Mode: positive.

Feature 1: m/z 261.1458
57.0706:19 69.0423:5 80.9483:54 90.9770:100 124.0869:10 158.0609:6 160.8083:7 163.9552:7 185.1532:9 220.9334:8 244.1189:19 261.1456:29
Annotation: Ion formula C14H22NaO3+; adduct and structure open. This ion alone may not settle the call. Much of the strong signal is not assigned to this ion. Retention 4.9 min.

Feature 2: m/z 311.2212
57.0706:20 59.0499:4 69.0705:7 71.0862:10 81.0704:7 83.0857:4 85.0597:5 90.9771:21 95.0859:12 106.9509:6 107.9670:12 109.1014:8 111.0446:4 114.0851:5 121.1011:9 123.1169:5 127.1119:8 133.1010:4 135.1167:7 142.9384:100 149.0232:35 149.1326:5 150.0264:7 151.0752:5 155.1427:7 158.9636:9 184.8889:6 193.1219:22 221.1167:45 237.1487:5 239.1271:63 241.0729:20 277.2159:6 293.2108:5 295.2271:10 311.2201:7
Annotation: Tentative composition C18H31O4+. Retention 5.0 min.

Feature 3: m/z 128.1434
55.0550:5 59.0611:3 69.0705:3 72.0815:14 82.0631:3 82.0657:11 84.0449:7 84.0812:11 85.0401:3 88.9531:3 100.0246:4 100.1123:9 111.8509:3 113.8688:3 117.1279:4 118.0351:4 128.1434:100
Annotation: C8H18N+; most likely C8H17N as [M+H]+. No structure assigned. Retention 5.1 min.

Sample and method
Mass spectrometer: Q Exactive
Study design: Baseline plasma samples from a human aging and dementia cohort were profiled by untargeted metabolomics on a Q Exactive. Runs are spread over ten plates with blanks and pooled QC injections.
Run type: blank
Title: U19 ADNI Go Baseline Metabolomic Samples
